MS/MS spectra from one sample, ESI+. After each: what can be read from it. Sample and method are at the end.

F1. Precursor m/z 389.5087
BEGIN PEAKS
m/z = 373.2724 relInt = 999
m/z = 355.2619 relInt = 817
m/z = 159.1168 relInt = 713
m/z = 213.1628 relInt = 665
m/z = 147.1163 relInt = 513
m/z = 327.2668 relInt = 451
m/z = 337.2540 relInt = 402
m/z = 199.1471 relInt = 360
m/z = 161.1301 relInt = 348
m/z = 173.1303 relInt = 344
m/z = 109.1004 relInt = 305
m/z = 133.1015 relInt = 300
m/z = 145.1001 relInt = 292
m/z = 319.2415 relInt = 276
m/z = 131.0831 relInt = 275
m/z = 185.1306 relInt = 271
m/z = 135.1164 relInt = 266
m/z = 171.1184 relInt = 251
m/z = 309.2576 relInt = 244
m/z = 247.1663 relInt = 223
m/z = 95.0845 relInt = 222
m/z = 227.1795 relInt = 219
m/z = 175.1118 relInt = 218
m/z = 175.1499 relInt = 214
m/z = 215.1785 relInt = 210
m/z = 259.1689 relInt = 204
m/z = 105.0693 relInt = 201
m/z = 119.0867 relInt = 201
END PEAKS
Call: Low-mass fragments fit 159.1168 C12H15+, 147.1163 C11H15+, 135.1164 C10H15+, 133.1015 C10H13+, 109.1004 C8H13+, 105.0693 C8H9+. It comes off at 343 s.

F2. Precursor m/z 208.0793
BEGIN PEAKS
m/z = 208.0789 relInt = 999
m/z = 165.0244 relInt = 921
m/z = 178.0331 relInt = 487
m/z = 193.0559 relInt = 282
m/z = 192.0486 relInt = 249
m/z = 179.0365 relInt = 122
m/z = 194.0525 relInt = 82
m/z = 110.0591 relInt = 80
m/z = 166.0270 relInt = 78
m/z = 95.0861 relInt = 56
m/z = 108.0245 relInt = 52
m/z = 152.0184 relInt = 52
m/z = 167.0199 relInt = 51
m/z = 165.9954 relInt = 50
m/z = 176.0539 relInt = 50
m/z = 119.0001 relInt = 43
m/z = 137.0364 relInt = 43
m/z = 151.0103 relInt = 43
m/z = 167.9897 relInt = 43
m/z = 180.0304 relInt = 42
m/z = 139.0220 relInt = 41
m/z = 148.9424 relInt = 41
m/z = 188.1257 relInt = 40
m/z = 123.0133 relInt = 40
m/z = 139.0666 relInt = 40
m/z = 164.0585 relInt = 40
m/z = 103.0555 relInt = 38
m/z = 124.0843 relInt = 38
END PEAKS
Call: Likely formula C11H13NOS ([M+H]+, ion C11H14NOS+). This scan alone may not settle the call. It comes off at 328 s.
Peaks:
m/z 208.0789 C11H14NOS+ precursor
m/z 193.0559 C10H11NOS+•
m/z 192.0486 C10H10NOS+
m/z 176.0539 C10H10NS+
m/z 165.0244 C8H7NOS+•
m/z 139.0220 C7H7OS+
m/z 110.0591 C6H8NO+
m/z 95.0861 C7H11+

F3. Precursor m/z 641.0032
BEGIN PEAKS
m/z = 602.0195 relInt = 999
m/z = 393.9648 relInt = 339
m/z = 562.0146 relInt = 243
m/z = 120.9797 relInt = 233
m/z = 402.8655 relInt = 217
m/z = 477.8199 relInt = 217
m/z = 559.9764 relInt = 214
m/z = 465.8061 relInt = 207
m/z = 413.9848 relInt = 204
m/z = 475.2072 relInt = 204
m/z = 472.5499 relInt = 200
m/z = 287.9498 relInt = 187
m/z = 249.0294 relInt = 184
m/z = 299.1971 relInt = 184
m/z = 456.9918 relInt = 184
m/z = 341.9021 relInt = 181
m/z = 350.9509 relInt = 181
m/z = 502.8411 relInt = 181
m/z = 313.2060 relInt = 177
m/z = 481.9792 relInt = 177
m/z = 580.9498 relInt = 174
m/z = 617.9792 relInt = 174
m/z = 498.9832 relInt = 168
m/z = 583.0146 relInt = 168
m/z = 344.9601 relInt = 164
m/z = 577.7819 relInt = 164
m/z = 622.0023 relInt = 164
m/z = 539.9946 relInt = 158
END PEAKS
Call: Reads as inorganic or metal-containing ion. It comes off at 107 s.

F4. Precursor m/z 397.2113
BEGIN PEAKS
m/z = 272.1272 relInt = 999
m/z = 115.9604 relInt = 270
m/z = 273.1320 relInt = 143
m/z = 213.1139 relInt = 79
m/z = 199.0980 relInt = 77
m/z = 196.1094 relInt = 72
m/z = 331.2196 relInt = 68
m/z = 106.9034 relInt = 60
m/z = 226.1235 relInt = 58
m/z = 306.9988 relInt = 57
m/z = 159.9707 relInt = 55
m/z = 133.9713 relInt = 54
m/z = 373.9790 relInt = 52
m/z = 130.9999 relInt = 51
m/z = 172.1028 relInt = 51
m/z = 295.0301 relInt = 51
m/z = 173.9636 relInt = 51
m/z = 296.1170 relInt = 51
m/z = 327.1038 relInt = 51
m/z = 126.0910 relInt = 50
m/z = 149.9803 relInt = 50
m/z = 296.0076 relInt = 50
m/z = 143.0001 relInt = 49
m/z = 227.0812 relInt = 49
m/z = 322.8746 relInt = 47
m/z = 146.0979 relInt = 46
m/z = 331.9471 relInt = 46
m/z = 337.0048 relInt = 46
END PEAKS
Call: Likely formula C23H28N2O4 ([M+H]+, ion C23H29N2O4+). It comes off at 298 s.
Peaks:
m/z 272.1272 C16H18NO3+
m/z 227.0812 C13H11N2O2+
m/z 226.1235 C15H16NO+
m/z 126.0910 C7H12NO+

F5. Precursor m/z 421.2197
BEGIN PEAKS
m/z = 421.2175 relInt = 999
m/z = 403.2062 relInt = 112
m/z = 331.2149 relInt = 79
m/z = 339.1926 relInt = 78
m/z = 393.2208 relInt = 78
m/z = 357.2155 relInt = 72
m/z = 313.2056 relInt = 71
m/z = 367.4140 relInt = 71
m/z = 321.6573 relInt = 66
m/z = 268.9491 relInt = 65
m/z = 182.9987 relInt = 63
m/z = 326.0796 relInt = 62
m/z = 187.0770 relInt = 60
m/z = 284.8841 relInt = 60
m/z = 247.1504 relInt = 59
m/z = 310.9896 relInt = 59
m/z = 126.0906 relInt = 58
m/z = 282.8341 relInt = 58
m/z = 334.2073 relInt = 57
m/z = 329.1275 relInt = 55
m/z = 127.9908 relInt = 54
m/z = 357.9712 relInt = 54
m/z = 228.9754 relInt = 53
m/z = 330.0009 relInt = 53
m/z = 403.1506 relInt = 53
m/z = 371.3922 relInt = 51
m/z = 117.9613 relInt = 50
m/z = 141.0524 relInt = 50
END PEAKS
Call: Ion formula probably C21H34NaO7+. This scan alone may not settle the call. It comes off at 174 s.

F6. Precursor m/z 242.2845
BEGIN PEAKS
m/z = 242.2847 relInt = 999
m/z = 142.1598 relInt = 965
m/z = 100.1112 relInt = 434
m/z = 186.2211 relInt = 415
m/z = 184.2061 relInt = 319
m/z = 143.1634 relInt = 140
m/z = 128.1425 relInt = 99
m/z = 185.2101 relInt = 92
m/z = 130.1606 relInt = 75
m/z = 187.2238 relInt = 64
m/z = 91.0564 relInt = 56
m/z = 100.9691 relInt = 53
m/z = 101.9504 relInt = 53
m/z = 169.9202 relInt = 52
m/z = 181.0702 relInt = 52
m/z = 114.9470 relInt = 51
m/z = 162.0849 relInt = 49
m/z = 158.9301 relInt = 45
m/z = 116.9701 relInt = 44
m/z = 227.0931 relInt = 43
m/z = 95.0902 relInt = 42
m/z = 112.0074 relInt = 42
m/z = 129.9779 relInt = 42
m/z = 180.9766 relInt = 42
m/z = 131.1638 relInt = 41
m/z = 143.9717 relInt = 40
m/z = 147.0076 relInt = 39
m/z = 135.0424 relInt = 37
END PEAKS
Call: Tentatively Tetrabutylammonium, CCCC[N+](CCCC)(CCCC)CCCC (C16H36N, [M]+). This scan alone may not settle the call. It comes off at 303 s.
Peaks:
m/z 242.2847 C16H36N+ precursor
m/z 186.2211 C12H28N+
m/z 184.2061 C12H26N+
m/z 142.1598 C9H20N+
m/z 128.1425 C8H18N+
m/z 100.1112 C6H14N+
Ranked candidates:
54% Tetrabutylammonium, CCCC[N+](CCCC)(CCCC)CCCC as [M]+
9% dibutyl-ethyl-hexylazanium, CCCCCC[N+](CC)(CCCC)CCCC as [M]+
6% Hexadecylamine, CCCCCCCCCCCCCCCCN as [M+H]+
6% tributyl(2-methylpropyl)azanium, CCCC[N+](CCCC)(CCCC)CC(C)C as [M]+
4% dibutyl-bis(2-methylpropyl)azanium, CCCC[N+](CCCC)(CC(C)C)CC(C)C as [M]+
21% something else

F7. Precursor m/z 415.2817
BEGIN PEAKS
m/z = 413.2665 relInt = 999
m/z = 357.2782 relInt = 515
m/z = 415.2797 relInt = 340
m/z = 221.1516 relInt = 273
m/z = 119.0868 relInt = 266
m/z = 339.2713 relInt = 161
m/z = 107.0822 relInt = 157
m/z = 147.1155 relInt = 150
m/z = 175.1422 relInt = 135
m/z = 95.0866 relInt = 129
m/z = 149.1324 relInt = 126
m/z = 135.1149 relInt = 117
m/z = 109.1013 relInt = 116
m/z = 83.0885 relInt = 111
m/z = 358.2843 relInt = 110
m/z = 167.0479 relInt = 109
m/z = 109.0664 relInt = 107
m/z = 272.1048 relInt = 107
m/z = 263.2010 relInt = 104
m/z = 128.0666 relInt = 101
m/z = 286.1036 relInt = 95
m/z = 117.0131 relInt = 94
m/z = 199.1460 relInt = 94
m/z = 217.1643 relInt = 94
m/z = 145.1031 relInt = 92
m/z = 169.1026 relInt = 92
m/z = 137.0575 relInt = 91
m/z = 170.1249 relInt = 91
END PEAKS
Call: Ion formula probably C24H40NaO4+. It comes off at 343 s.

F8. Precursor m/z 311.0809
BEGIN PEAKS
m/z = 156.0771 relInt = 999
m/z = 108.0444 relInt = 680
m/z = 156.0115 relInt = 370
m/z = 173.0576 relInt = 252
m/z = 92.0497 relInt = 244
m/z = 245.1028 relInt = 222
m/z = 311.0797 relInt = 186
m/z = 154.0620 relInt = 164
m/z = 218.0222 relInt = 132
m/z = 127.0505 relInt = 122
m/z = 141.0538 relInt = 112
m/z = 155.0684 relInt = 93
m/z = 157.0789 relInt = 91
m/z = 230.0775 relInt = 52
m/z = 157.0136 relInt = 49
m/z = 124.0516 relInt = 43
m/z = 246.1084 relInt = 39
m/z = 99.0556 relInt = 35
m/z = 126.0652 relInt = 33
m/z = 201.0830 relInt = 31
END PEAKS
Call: Likely Sulfadimethoxine, COc1cc(NS(=O)(=O)c2ccc(N)cc2)nc(OC)n1 (C12H14N4O4S, [M+H]+). It comes off at 259 s.
Peaks:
m/z 311.0797 C12H15N4O4S+ precursor
m/z 245.1028 C12H13N4O2+
m/z 218.0222 C6H8N3O4S+ from *S(=O)(=O)Nc1cc(OC)nc(OC)n1
m/z 173.0576 C9H7N3O+•
m/z 156.0771 C6H10N3O2+ from *Nc1cc(OC)nc(OC)n1
m/z 156.0115 C6H6NO2S+ from *S(=O)(=O)c1ccc(N)cc1
m/z 154.0620 C6H8N3O2+ from *Nc1cc(OC)nc(OC)n1
m/z 141.0538 C7H9O3+
m/z 127.0505 C5H7N2O2+
m/z 108.0444 C6H6NO+
m/z 92.0497 C6H6N+ from *c1ccc(N)cc1
Ranked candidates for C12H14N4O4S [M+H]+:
77% Sulfadimethoxine, COc1cc(NS(=O)(=O)c2ccc(N)cc2)nc(OC)n1
9% sulphamoprine, COc1cc(OC)nc(NS(=O)(=O)c2ccc(N)cc2)n1
5% Sulfadoxine, COc1ncnc(NS(=O)(=O)c2ccc(N)cc2)c1OC
9% something else

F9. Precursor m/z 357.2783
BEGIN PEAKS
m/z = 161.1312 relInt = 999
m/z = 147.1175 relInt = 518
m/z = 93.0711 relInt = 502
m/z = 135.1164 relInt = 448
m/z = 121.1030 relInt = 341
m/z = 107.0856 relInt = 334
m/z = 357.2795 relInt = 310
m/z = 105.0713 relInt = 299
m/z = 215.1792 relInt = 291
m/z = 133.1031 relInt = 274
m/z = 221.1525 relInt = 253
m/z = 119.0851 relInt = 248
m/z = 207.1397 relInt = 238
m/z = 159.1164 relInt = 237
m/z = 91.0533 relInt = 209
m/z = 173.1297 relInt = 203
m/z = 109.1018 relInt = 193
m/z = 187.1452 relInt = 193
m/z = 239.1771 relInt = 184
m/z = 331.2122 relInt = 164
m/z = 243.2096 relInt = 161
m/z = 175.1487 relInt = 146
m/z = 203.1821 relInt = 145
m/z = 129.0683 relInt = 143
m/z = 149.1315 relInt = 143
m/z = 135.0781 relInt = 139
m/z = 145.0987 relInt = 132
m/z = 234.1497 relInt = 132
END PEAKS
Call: Ion formula C24H37O2+; adduct and structure open. It comes off at 330 s.

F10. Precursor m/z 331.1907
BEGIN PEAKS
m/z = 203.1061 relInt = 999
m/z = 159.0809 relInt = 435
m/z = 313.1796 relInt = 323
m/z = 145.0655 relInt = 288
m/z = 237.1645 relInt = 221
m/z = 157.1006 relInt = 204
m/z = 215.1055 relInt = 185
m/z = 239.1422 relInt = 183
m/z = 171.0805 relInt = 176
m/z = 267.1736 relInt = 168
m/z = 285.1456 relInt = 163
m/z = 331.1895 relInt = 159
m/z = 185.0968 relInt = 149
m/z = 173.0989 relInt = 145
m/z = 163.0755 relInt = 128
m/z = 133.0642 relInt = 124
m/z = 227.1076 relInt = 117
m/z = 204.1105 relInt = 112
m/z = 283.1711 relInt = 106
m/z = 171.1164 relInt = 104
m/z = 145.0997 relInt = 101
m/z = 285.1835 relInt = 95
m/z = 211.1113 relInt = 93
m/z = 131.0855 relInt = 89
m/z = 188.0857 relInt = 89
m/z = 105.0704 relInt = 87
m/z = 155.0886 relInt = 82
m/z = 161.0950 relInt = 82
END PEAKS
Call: Likely 15-Hydroxy-7-oxodehydroabietic acid, CC(C)(O)c1ccc2c(c1)C(=O)CC1C(C)(C(=O)O)CCCC21C or a close isomer (C20H26O4, [M+H]+). It comes off at 309 s.
Peaks:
m/z 331.1895 C20H27O4+ precursor
m/z 313.1796 C20H25O3+
m/z 285.1835 C19H25O2+
m/z 267.1736 C19H23O+
m/z 239.1422 C17H19O+
m/z 237.1645 C18H21+
m/z 227.1076 C15H15O2+
m/z 211.1113 C15H15O+
m/z 203.1061 C13H15O2+
m/z 185.0968 C13H13O+
m/z 171.1164 C13H15+
m/z 171.0805 C12H11O+
m/z 163.0755 C10H11O2+
m/z 159.0809 C11H11O+
m/z 157.1006 C12H13+
m/z 145.0655 C10H9O+
m/z 133.0642 C9H9O+
m/z 131.0855 C10H11+
m/z 105.0704 C8H9+
Ranked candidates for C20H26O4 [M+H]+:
45% 15-Hydroxy-7-oxodehydroabietic acid, CC(C)(O)c1ccc2c(c1)C(=O)CC1C(C)(C(=O)O)CCCC21C
3% CC(CO)c1ccc2c(c1)C(=O)CC1C(C)(C(=O)O)CCCC21C (in silico)
52% something else

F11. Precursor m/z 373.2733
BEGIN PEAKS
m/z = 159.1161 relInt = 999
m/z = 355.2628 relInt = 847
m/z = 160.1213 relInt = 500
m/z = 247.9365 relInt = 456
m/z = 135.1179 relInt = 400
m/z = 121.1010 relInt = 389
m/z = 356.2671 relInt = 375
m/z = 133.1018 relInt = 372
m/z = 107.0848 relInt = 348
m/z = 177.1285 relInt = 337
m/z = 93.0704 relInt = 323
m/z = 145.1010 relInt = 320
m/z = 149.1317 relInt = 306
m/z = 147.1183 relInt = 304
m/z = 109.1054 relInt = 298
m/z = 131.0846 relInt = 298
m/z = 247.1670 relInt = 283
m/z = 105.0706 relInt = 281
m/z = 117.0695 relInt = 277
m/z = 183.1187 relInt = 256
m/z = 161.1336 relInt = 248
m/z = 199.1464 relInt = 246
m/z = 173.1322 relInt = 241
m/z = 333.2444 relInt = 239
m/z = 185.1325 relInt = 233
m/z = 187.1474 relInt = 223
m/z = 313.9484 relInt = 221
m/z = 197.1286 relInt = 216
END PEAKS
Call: Ion formula C24H37O3+; adduct and structure open. It comes off at 346 s.

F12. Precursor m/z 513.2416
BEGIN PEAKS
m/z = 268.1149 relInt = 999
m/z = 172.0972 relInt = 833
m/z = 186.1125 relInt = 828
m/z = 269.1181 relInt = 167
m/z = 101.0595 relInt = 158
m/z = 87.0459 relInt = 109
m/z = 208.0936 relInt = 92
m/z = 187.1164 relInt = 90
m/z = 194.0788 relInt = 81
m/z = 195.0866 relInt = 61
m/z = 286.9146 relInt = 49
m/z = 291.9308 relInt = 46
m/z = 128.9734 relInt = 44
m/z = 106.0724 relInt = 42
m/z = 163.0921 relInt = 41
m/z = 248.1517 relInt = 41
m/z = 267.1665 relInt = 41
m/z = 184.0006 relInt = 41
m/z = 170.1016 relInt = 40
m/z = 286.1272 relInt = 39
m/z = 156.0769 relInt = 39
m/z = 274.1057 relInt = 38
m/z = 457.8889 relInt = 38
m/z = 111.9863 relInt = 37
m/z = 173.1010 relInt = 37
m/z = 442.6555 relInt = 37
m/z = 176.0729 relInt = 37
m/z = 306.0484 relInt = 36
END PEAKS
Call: Ion formula probably C22H38N2NaO10+. It comes off at 221 s.
Peaks:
m/z 268.1149 C11H19NNaO5+
m/z 208.0936 C9H15NNaO3+
m/z 195.0866 C7H15O6+
m/z 194.0788 C8H13NNaO3+
m/z 186.1125 C9H16NO3+
m/z 172.0972 C8H14NO3+
m/z 101.0595 C5H9O2+

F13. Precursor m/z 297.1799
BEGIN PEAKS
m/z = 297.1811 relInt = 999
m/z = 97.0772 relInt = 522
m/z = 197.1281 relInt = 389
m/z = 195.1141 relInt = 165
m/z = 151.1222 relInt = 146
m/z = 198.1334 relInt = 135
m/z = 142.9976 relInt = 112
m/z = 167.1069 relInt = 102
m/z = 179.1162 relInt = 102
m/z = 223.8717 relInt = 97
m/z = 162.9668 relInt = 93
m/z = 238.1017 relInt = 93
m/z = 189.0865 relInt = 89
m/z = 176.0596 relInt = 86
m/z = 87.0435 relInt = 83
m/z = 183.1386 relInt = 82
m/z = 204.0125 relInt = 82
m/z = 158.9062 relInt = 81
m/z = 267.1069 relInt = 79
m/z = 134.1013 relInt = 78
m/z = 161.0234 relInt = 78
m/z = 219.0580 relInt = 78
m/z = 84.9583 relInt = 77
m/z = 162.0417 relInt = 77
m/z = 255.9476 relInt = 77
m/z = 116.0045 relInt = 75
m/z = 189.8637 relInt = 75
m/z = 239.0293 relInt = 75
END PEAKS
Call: Ion formula probably C15H25N2O4+. This scan alone may not settle the call. It comes off at 179 s.

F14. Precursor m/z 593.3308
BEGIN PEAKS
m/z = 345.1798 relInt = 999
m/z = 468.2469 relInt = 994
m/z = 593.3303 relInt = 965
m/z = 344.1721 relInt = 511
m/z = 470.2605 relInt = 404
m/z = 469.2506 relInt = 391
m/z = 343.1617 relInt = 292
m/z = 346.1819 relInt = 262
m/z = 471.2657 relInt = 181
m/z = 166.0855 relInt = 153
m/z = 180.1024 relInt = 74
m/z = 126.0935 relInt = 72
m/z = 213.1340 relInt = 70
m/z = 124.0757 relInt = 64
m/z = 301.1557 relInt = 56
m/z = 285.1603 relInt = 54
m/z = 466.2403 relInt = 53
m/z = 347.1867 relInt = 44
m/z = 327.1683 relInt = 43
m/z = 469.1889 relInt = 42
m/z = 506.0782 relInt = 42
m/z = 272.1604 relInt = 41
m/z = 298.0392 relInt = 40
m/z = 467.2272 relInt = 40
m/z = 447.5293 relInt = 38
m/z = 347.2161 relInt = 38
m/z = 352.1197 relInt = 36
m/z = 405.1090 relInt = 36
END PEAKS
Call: Likely formula C33H44N4O6 ([M+H]+, ion C33H45N4O6+). Likely class: Tetrapyrroles and derivatives. It comes off at 262 s.
Peaks:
m/z 468.2469 C26H34N3O5+
m/z 467.2272 C25H31N4O5+
m/z 345.1798 C19H25N2O4+
m/z 344.1721 C19H24N2O4+•
m/z 343.1617 C14H23N4O6+
m/z 301.1557 C17H21N2O3+
m/z 285.1603 C17H21N2O2+
m/z 272.1604 C12H22N3O4+
m/z 213.1340 C9H17N4O2+
m/z 180.1024 C10H14NO2+
m/z 166.0855 C9H12NO2+
m/z 124.0757 C7H10NO+
Ranked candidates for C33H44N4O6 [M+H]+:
12% CCC1=C(C)C(=O)NC1CC1=NC(=Cc2[nH]c(CC3NC(=O)C(CC)C3C)c(C)c2CCC(=O)O)C(CCC(=O)O)=C1C (in silico)
4% CCC=C(C)C(Cc1[nH]c(C=C2N=C(CC3NC(=O)C(C)=C3CC)C(C)=C2CCC(=O)O)c(CCC(=O)O)c1C)NC=O
84% something else

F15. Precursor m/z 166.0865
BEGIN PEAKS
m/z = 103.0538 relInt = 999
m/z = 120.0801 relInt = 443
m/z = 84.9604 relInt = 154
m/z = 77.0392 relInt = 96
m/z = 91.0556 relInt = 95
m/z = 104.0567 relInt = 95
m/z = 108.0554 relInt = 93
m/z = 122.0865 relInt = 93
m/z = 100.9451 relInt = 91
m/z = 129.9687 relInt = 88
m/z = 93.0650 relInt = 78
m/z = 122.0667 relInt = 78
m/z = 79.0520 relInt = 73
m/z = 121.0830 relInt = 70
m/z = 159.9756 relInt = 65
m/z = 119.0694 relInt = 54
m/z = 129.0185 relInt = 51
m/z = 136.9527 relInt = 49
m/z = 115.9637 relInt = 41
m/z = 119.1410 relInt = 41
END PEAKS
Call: Likely formula C9H11NO2 ([M+H]+, ion C9H12NO2+). This scan alone may not settle the call. It comes off at 46 s.
Peaks:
m/z 120.0801 C8H10N+
m/z 103.0538 C8H7+
m/z 77.0392 C6H5+
Ranked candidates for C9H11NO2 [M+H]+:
21% Phenylalanine, NC(Cc1ccccc1)C(=O)O
79% something else

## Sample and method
Species: Rattus norvegicus
Acquired on: maXis
Method: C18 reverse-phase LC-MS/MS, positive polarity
Material: feces
Project: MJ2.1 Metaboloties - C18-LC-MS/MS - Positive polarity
Tags: MJ2.1 metabolites
